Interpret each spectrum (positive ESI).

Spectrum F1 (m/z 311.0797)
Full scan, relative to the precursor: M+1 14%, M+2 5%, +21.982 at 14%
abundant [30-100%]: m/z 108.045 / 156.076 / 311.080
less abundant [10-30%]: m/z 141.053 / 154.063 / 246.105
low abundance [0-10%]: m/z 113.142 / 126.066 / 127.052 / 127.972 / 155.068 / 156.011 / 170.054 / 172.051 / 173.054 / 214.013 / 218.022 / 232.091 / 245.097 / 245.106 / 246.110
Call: [M+H]+ of C12H14N4O4S; best candidate, uncertain: Sulfadimethoxine, COc1cc(NS(=O)(=O)c2ccc(N)cc2)nc(OC)n1. Likely class: Benzene and substituted derivatives. A better scan would help confirm this. Confidence 0.70. tR 617 s. CE 15.
Assigned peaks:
311.080 C12H15N4O4S+ (precursor)
218.022 C6H8N3O4S+
172.051 C9H6N3O+
156.076 C6H10N3O2+
156.011 C6H6NO2S+
127.052 C5H7N2O2+
126.066 C5H8N3O+
108.045 C6H6NO+
Possible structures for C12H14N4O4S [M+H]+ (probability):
Sulfadimethoxine, COc1cc(NS(=O)(=O)c2ccc(N)cc2)nc(OC)n1: 0.70
Sulfadoxine, COc1ncnc(NS(=O)(=O)c2ccc(N)cc2)c1OC: 0.13
sulphamoprine, COc1cc(OC)nc(NS(=O)(=O)c2ccc(N)cc2)n1: 0.07
not listed: 0.10

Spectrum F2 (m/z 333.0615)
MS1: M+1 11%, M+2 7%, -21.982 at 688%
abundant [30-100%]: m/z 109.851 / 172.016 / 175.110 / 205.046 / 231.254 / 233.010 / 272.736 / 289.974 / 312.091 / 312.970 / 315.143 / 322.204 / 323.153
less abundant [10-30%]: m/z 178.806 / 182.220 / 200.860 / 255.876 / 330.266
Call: Ion formula C12H14N4NaO4S+; adduct and structure open. This ion alone may not settle the call. Some main peaks are unassigned, so the spectrum may be mixed. tR 629 s. CE 15.

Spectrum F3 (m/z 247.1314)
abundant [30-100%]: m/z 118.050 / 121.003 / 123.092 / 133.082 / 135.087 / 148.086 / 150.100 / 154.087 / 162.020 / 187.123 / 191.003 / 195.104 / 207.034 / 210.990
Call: Tentative composition C13H20NaO3+. This ion alone may not settle the call. Some main peaks are unassigned, so the spectrum may be mixed. The spectrum may be mixed. tR 635 s. CE 15.

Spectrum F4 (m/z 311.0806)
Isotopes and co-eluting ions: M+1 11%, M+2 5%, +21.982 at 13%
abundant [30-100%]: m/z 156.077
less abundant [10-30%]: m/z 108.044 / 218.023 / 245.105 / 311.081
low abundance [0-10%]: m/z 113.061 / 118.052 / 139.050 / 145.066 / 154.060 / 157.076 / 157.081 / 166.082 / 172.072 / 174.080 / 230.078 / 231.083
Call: Likely Sulfadimethoxine, COc1cc(NS(=O)(=O)c2ccc(N)cc2)nc(OC)n1 (C12H14N4O4S, [M+H]+). Confidence 0.76. tR 637 s. CE 15.
Assigned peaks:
311.081 C12H15N4O4S+ (precursor)
245.105 C12H13N4O2+
218.023 C6H8N3O4S+ from *S(=O)(=O)Nc1cc(OC)nc(OC)n1
172.072 C6H10N3O3+
157.076 C10H9N2+
156.077 C6H10N3O2+ from *Nc1cc(OC)nc(OC)n1
145.066 C10H9O+
139.050 C6H7N2O2+ from *c1cc(OC)nc(OC)n1
113.061 C6H9O2+
108.044 C6H6NO+
Possible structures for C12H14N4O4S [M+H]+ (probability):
Sulfadimethoxine, COc1cc(NS(=O)(=O)c2ccc(N)cc2)nc(OC)n1: 0.76
sulphamoprine, COc1cc(OC)nc(NS(=O)(=O)c2ccc(N)cc2)n1: 0.17
not listed: 0.07

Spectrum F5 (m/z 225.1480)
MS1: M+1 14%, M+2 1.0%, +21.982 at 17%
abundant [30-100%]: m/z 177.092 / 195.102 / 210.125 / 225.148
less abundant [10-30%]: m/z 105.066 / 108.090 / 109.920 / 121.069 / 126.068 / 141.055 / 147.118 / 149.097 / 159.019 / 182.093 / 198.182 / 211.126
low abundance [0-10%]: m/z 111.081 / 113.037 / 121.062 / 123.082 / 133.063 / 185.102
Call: Tentative composition C13H21O3+. Confidence 0.86. tR 637 s. CE 15.
Assigned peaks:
225.148 C13H21O3+ (precursor)
195.102 C11H15O3+
177.092 C11H13O2+
149.097 C10H13O+
147.118 C11H15+
141.055 C7H9O3+
123.082 C8H11O+
111.081 C7H11O+

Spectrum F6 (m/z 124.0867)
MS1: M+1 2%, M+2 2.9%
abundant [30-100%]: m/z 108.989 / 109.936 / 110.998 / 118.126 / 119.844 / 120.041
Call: Tentative composition C6H10N3+. A better scan would help confirm this. Some main peaks are unassigned, so the spectrum may be mixed. tR 644 s. CE 15.

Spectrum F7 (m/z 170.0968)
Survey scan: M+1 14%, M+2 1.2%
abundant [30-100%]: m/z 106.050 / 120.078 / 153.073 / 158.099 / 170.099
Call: Tentative composition C12H12N+. A better scan would help confirm this. tR 646 s. CE 15.

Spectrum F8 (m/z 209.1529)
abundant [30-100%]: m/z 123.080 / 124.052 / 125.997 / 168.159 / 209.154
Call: Tentative composition C13H21O2+. The spectrum may be mixed. tR 646 s. CE 15.

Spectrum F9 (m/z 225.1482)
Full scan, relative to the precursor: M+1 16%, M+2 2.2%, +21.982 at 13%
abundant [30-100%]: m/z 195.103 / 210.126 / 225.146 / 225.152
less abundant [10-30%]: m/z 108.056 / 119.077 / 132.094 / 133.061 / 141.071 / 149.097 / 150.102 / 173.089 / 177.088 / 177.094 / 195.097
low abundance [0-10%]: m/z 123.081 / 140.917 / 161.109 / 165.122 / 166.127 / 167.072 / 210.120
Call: Tentative composition C13H21O3+. A better scan would help confirm this. tR 656 s. CE 15.

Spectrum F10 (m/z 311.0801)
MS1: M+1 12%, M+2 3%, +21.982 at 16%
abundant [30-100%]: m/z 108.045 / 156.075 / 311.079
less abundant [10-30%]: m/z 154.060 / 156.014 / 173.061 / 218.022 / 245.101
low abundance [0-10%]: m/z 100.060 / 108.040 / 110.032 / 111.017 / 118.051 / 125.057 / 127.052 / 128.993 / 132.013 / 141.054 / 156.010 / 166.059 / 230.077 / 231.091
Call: Ion formula C12H15N4O4S+; adduct and structure open. tR 674 s. CE 15.

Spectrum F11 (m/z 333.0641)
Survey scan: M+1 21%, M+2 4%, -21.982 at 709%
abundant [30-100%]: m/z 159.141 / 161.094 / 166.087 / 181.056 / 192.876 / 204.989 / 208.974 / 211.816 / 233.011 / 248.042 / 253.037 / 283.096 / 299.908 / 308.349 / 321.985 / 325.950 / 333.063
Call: Ion formula C12H14N4NaO4S+; adduct and structure open. Likely class: Benzene and substituted derivatives. This ion alone may not settle the call. Confidence 0.95. tR 677 s. CE 15.
Assigned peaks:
333.063 C12H14N4NaO4S+ (precursor)
253.037 C7H10N4NaO3S+
233.011 C7H6N4NaO2S+
208.974 C4H2N4NaO3S+
166.087 C9H12NO2+
161.094 C9H14NaO+

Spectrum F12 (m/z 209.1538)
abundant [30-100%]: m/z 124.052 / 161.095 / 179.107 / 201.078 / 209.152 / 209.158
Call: Tentative composition C13H21O2+. Confidence 0.71. The spectrum may be mixed. tR 679 s. CE 15.
Assigned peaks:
209.152 C13H21O2+ (precursor)
179.107 C11H15O2+
161.095 C11H13O+

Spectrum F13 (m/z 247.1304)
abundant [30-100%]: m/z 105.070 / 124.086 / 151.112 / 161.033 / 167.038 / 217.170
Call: Ion formula C13H20NaO3+; adduct and structure open. This ion alone may not settle the call. Some main peaks are unassigned, so the spectrum may be mixed. The spectrum may be mixed. tR 686 s. CE 15.

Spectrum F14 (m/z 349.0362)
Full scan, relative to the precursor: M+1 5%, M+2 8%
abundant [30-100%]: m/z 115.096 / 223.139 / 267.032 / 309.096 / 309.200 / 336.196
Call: Ion formula C12H14KN4O4S+; adduct and structure open. This ion alone may not settle the call. Some main peaks are unassigned, so the spectrum may be mixed. tR 701 s. CE 15.

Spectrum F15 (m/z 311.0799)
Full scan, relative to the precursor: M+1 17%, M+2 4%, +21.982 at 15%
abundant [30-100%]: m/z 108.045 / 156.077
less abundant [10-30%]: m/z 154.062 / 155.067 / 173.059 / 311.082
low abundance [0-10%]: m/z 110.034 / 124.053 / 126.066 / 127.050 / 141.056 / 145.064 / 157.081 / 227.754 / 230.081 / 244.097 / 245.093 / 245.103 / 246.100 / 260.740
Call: Likely Sulfadimethoxine, COc1cc(NS(=O)(=O)c2ccc(N)cc2)nc(OC)n1 (C12H14N4O4S, [M+H]+). Confidence 0.77. tR 709 s. CE 15.
Assigned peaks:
311.082 C12H15N4O4S+ (precursor)
245.103 C12H13N4O2+
156.077 C6H10N3O2+ from *Nc1cc(OC)nc(OC)n1
154.062 C6H8N3O2+ from *Nc1cc(OC)nc(OC)n1
145.064 C10H9O+
141.056 C7H9O3+
127.050 C5H7N2O2+
126.066 C5H8N3O+
110.034 C4H4N3O+
108.045 C6H6NO+
Possible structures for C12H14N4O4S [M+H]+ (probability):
Sulfadimethoxine, COc1cc(NS(=O)(=O)c2ccc(N)cc2)nc(OC)n1: 0.77
sulphamoprine, COc1cc(OC)nc(NS(=O)(=O)c2ccc(N)cc2)n1: 0.14
Sulfadoxine, COc1ncnc(NS(=O)(=O)c2ccc(N)cc2)c1OC: 0.05
not listed: 0.04

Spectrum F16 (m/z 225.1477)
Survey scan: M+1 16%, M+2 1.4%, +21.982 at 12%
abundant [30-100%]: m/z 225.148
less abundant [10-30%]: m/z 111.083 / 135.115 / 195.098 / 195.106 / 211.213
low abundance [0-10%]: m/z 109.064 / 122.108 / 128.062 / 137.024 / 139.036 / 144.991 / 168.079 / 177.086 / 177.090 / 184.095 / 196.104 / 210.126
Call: Tentative composition C13H21O3+. A better scan would help confirm this. tR 709 s. CE 15.

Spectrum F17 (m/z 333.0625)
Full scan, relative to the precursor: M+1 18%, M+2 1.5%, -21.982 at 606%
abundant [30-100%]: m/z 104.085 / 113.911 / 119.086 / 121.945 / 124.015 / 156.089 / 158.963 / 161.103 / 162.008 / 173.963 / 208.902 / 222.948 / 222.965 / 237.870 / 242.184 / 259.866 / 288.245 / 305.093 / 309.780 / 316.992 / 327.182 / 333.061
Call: Ion formula C12H14N4NaO4S+; adduct and structure open. This ion alone may not settle the call. Some main peaks are unassigned, so the spectrum may be mixed. tR 711 s. CE 15.

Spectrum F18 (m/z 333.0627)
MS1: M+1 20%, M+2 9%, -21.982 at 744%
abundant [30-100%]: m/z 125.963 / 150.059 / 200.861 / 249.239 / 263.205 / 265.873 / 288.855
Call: Ion formula C12H14N4NaO4S+; adduct and structure open. This ion alone may not settle the call. Some main peaks are unassigned, so the spectrum may be mixed. tR 729 s. CE 15.

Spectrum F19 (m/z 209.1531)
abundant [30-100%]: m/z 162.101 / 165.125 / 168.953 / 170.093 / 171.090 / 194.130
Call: Tentative composition C13H21O2+. A better scan would help confirm this. Some main peaks are unassigned, so the spectrum may be mixed. The spectrum may be mixed. tR 730 s. CE 15.

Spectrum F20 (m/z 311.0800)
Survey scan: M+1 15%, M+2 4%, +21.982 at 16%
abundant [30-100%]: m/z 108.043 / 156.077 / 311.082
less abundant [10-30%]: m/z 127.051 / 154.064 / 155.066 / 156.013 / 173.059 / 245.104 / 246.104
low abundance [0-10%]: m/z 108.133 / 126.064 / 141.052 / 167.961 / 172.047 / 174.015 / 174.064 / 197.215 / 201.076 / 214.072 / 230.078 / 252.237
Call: Likely Sulfadimethoxine, COc1cc(NS(=O)(=O)c2ccc(N)cc2)nc(OC)n1 (C12H14N4O4S, [M+H]+). Confidence 0.76. tR 741 s. CE 15.
Assigned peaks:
311.082 C12H15N4O4S+ (precursor)
245.104 C12H13N4O2+
201.076 C10H9N4O+
156.077 C6H10N3O2+ from *Nc1cc(OC)nc(OC)n1
156.013 C6H6NO2S+ from *S(=O)(=O)c1ccc(N)cc1
127.051 C5H7N2O2+
Possible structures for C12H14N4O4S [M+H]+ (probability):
Sulfadimethoxine, COc1cc(NS(=O)(=O)c2ccc(N)cc2)nc(OC)n1: 0.76
sulphamoprine, COc1cc(OC)nc(NS(=O)(=O)c2ccc(N)cc2)n1: 0.13
Sulfadoxine, COc1ncnc(NS(=O)(=O)c2ccc(N)cc2)c1OC: 0.06
not listed: 0.05

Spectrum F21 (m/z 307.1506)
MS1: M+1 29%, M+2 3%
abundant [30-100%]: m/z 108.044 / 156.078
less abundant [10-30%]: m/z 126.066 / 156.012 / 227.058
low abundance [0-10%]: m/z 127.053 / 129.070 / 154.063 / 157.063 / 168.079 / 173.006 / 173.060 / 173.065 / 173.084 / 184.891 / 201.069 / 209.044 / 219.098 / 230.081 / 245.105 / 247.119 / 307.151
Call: No formula scored well. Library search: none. tR 743 s. CE 15.

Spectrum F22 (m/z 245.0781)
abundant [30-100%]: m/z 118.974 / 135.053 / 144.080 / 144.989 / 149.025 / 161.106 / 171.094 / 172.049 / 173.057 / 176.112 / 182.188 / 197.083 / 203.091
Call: Ion C12H14NaO4+, likely [M+Na]+ of C12H14O4; structure open. Confidence 0.71. The spectrum may be mixed. tR 747 s. CE 15.
Assigned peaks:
173.057 C9H10NaO2+
149.025 C8H5O3+
118.974 C4NaO3+
Possible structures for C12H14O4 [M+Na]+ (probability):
Diethyl phthalate, CCOC(=O)c1ccccc1C(=O)OCC: 0.39
not listed: 0.61

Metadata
Mass spectrometer: Waters SYNAPT G2-S
